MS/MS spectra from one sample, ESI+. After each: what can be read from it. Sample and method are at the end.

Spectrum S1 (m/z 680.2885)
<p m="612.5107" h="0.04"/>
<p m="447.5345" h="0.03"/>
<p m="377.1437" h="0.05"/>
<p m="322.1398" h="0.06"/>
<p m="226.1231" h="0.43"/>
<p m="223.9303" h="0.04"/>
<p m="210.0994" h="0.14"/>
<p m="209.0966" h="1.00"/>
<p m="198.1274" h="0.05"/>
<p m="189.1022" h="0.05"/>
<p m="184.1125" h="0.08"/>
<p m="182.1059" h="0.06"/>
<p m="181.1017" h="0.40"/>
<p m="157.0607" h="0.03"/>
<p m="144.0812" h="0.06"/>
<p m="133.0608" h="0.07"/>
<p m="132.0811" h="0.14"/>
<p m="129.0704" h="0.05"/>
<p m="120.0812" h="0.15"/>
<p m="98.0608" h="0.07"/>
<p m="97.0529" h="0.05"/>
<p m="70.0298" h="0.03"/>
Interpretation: Small ions: 144.0812 C10H10N+, 132.0811 C9H10N+, 129.0704 C10H9+, 120.0812 C8H10N+, 98.0608 C5H8NO+. It comes off at 10.8 min.

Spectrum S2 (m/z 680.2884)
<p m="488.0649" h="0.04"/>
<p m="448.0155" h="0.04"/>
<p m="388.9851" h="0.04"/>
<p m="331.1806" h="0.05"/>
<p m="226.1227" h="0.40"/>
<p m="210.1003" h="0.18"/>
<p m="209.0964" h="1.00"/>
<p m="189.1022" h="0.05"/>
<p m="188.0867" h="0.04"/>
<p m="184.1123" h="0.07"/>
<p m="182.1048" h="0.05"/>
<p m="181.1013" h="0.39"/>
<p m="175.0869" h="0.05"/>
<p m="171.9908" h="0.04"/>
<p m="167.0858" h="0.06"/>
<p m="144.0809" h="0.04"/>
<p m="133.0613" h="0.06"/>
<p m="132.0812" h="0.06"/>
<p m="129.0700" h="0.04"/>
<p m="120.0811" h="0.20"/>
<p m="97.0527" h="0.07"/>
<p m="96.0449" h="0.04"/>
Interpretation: Small ions: 132.0812 C9H10N+, 120.0811 C8H10N+. It comes off at 10.7 min.

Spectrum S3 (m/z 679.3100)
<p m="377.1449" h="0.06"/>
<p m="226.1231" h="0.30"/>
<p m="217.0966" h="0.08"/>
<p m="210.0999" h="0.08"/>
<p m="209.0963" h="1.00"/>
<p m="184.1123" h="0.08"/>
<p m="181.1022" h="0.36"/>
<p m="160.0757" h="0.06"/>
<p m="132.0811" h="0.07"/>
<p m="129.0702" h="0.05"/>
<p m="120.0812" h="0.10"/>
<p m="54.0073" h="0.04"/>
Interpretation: Small ions: 132.0811 C9H10N+, 120.0812 C8H10N+. It comes off at 10.4 min.

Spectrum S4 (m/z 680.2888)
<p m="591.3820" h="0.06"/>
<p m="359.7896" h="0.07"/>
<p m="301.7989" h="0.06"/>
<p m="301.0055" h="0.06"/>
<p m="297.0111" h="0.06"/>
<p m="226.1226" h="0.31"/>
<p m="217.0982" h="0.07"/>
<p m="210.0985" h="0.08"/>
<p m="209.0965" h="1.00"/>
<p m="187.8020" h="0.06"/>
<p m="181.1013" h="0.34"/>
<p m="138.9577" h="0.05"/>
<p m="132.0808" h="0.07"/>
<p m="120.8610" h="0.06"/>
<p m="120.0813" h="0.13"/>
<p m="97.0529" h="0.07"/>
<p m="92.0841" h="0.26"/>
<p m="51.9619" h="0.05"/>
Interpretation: Small ions: 132.0808 C9H10N+, 120.0813 C8H10N+. It comes off at 10.5 min.

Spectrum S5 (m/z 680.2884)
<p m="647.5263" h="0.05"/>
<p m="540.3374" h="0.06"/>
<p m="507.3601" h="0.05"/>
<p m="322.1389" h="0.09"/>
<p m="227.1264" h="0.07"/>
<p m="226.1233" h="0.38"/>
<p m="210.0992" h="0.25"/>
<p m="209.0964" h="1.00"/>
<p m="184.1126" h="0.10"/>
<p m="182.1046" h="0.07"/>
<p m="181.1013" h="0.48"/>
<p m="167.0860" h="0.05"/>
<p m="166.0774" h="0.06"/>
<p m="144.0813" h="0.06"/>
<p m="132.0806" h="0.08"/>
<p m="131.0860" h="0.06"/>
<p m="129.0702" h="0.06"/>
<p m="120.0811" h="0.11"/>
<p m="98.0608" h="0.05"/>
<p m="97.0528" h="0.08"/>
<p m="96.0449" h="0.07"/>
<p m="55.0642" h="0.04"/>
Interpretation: Small ions: 144.0813 C10H10N+, 132.0806 C9H10N+, 131.0860 C10H11+, 129.0702 C10H9+, 120.0811 C8H10N+, 96.0449 C5H6NO+. It comes off at 10.8 min.

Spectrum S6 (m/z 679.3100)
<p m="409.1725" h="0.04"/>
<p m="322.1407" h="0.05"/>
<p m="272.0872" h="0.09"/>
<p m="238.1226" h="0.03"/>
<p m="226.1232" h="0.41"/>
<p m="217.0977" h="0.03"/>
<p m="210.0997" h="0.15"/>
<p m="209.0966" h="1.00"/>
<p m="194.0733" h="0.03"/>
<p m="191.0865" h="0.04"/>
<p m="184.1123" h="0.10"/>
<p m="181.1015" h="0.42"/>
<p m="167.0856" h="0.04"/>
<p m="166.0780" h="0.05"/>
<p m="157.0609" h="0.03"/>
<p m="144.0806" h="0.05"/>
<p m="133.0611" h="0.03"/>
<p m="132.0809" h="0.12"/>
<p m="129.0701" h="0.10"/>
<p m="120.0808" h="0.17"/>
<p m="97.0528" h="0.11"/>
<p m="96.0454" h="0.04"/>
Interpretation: Small ions: 132.0809 C9H10N+, 129.0701 C10H9+, 120.0808 C8H10N+. It comes off at 11.0 min.

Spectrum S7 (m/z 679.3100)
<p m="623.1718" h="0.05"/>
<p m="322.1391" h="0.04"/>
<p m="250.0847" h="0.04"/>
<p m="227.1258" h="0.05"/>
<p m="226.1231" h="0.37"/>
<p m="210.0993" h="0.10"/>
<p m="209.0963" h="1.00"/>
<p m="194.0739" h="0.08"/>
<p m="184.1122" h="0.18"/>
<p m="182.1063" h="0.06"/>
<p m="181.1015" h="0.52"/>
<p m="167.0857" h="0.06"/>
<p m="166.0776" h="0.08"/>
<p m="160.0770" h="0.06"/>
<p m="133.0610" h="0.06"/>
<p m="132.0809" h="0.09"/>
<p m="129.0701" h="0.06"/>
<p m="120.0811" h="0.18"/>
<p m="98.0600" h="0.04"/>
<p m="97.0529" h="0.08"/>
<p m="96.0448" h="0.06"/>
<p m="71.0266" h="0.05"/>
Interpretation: Small ions: 132.0809 C9H10N+, 129.0701 C10H9+, 120.0811 C8H10N+, 96.0448 C5H6NO+. It comes off at 10.7 min.

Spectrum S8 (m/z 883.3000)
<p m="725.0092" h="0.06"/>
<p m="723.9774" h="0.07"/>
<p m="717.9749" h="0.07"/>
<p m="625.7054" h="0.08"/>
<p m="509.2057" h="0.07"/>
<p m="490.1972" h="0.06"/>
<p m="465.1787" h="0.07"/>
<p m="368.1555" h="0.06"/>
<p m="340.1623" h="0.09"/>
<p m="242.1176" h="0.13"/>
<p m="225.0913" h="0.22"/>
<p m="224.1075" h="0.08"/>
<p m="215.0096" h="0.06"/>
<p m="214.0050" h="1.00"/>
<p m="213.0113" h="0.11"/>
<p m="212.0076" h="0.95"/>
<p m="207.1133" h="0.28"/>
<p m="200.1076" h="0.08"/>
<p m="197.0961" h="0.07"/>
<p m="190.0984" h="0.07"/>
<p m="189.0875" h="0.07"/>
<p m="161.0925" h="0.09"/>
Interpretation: Small ions: 161.0925 C6H13N2O3+. It comes off at 11.0 min.

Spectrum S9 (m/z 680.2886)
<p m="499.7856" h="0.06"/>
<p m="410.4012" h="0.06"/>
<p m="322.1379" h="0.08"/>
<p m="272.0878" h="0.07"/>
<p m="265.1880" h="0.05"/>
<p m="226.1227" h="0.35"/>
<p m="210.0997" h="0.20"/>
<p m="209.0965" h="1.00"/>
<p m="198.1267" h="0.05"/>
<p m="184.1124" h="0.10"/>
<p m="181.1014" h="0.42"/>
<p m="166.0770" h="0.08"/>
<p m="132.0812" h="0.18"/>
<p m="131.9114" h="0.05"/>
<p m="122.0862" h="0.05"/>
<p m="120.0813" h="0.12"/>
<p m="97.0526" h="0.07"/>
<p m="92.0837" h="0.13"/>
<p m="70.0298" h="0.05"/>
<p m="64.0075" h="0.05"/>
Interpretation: Small ions: 132.0812 C9H10N+, 120.0813 C8H10N+. It comes off at 10.6 min.

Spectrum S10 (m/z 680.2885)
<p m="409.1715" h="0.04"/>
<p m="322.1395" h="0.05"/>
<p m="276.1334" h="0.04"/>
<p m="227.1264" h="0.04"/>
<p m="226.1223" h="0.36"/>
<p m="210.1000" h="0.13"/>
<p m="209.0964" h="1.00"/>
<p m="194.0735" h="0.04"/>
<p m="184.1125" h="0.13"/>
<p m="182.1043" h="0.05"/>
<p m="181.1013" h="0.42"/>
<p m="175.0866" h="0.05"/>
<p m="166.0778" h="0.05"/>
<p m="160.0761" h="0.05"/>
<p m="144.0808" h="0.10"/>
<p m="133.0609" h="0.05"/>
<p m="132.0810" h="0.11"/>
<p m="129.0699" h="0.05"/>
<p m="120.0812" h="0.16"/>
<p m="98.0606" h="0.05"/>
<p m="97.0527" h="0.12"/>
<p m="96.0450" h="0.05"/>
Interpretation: Small ions: 144.0808 C10H10N+, 132.0810 C9H10N+, 129.0699 C10H9+, 120.0812 C8H10N+, 98.0606 C5H8NO+, 96.0450 C5H6NO+. It comes off at 10.9 min.

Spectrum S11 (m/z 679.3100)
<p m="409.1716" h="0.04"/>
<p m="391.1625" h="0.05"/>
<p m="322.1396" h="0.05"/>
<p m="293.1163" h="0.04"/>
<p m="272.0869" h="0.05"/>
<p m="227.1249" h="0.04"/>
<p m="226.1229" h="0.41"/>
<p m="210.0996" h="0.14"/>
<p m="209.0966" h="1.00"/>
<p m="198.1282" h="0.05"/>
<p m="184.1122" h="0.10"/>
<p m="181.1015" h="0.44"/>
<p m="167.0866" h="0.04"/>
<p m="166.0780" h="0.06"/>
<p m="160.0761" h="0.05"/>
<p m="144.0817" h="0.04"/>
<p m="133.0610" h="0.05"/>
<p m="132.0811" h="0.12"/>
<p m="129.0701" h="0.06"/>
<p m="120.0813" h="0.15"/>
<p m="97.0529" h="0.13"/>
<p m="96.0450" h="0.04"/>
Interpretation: Small ions: 132.0811 C9H10N+, 129.0701 C10H9+, 120.0813 C8H10N+. It comes off at 10.9 min.

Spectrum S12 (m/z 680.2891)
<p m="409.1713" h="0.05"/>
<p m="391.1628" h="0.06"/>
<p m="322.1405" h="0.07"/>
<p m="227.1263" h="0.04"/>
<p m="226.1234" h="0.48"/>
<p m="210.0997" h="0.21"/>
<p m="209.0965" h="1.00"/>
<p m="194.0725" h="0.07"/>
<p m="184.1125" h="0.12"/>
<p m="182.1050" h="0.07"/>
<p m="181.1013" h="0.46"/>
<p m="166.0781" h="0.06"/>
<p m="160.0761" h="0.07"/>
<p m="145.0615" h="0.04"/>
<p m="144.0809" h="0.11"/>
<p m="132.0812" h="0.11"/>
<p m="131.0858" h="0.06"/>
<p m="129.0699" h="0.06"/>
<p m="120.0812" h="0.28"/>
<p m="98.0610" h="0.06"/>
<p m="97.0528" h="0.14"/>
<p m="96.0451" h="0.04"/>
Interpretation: Small ions: 144.0809 C10H10N+, 132.0812 C9H10N+, 131.0858 C10H11+, 129.0699 C10H9+, 120.0812 C8H10N+, 98.0610 C5H8NO+. It comes off at 11.0 min.

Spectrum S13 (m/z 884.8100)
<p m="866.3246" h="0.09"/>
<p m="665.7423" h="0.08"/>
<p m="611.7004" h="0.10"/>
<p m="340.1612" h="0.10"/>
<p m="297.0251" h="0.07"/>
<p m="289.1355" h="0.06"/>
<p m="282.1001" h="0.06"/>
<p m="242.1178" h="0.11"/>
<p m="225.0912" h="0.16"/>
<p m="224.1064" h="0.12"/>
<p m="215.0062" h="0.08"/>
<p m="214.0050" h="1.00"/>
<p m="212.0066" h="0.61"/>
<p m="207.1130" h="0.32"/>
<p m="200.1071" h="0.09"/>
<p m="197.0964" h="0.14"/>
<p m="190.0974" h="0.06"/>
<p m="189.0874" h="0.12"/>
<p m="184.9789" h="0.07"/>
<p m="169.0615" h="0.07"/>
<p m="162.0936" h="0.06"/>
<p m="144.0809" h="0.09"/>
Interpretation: Small ions: 169.0615 C7H9N2O3+, 144.0809 C10H10N+. It comes off at 11.0 min.

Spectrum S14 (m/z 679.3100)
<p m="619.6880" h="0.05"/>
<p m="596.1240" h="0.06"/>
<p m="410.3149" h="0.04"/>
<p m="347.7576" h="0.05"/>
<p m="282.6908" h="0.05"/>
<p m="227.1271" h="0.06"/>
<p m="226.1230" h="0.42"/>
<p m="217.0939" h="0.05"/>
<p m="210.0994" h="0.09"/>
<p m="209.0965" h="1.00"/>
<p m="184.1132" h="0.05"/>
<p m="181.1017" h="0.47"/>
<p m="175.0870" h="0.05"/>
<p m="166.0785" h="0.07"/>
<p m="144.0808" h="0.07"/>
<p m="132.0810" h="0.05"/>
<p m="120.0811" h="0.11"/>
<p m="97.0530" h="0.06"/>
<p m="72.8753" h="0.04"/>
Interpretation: Small ions: 144.0808 C10H10N+, 132.0810 C9H10N+, 120.0811 C8H10N+. It comes off at 10.5 min.

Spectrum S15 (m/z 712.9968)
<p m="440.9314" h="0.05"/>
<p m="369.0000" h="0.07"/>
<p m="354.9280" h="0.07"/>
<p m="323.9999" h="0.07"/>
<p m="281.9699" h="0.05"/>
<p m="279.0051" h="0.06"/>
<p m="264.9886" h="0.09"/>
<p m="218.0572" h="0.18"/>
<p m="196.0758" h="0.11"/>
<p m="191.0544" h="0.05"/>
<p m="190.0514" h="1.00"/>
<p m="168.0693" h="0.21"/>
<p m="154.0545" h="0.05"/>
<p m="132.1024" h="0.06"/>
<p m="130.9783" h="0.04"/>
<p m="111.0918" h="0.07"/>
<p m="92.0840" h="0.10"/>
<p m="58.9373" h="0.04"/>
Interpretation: Small ions: 132.1024 C6H14NO2+, 111.0918 C6H11N2+. It comes off at 6.2 min.

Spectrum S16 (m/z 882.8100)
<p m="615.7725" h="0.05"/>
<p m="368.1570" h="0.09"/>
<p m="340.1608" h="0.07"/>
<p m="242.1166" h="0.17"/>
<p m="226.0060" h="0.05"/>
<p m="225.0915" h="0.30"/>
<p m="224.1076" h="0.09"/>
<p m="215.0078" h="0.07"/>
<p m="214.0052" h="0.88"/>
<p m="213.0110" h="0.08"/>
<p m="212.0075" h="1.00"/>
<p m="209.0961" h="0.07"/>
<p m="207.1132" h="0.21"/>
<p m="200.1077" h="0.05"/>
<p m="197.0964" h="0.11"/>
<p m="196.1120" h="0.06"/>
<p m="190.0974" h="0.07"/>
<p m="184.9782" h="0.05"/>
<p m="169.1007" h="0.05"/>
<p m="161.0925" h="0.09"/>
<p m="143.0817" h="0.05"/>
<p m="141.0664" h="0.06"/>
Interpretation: Small ions: 161.0925 C6H13N2O3+, 141.0664 C6H9N2O2+. It comes off at 11.0 min.

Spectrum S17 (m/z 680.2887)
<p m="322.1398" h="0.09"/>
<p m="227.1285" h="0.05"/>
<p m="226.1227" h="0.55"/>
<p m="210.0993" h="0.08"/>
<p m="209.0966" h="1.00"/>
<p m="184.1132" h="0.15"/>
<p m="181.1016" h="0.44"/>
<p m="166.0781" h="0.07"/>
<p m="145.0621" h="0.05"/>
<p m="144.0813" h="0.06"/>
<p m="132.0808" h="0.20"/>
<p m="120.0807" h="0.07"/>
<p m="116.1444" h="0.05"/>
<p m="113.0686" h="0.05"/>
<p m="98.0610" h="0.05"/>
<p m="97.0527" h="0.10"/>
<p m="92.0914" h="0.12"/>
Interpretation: Small ions: 144.0813 C10H10N+, 132.0808 C9H10N+, 120.0807 C8H10N+. It comes off at 10.6 min.

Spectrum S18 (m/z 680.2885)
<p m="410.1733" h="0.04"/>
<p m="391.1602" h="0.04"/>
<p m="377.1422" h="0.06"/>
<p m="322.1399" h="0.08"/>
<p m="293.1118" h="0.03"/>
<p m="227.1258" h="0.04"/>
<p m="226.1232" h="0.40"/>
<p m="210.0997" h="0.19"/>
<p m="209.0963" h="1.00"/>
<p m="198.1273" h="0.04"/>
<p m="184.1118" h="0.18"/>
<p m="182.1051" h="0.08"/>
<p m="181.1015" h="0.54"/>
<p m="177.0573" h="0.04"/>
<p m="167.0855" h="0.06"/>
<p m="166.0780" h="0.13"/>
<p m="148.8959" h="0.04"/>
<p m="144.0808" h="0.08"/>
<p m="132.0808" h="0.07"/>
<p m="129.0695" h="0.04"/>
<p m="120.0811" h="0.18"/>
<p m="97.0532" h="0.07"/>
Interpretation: Small ions: 144.0808 C10H10N+, 132.0808 C9H10N+, 120.0811 C8H10N+. It comes off at 10.9 min.

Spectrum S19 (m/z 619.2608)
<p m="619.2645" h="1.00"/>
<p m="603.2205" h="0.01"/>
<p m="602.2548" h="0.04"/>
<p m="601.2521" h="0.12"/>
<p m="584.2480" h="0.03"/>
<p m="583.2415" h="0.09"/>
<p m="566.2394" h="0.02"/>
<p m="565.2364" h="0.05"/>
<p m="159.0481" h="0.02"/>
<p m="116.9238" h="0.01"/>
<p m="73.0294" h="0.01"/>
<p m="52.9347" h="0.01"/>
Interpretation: Mass differences fit H2O to 601.2521, 2 H2O to 583.2415. Small ions: 73.0294 C3H5O2+. It comes off at 1.5 min.

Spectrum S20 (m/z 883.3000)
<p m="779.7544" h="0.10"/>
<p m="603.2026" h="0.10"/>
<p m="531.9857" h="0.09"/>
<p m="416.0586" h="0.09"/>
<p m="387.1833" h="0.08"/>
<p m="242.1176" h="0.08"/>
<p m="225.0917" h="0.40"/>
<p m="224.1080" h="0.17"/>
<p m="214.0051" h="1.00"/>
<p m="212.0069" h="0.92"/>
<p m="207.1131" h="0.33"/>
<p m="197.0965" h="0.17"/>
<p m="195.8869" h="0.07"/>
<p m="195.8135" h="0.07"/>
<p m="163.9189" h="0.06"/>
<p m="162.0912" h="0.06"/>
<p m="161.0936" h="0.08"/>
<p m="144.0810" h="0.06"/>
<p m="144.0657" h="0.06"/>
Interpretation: Small ions: 144.0810 C10H10N+, 144.0657 C6H10NO3+. It comes off at 10.9 min.

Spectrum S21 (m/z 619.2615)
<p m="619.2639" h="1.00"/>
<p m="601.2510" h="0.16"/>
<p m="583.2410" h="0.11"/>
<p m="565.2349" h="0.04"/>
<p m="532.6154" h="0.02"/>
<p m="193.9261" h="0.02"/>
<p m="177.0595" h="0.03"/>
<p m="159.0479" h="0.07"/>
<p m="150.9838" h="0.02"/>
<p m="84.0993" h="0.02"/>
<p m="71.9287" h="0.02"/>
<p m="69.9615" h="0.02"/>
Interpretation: Tentative formulas, best first: C30H43N4O6S2+, score 0.11. It comes off at 1.6 min.

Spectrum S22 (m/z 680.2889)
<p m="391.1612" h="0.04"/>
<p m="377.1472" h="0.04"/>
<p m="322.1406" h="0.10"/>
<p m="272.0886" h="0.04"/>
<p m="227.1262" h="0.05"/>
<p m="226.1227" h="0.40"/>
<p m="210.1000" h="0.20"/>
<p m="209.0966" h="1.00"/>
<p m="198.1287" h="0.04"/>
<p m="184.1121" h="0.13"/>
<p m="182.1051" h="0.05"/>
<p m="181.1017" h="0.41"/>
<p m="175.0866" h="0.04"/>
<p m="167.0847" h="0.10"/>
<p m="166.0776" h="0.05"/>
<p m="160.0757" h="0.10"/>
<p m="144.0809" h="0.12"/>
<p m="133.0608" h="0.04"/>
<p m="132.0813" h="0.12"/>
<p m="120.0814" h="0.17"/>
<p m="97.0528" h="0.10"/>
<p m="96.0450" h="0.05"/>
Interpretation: Small ions: 144.0809 C10H10N+, 132.0813 C9H10N+, 120.0814 C8H10N+. It comes off at 11.0 min.

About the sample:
Organism or sample type: Theonella swinhoei
MS platform: Q Exactive
Preparation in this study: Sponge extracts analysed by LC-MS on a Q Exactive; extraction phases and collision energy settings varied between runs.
Run details: extract: 1-phase extraction
Title: Theonella swinhoei (white chemotype)
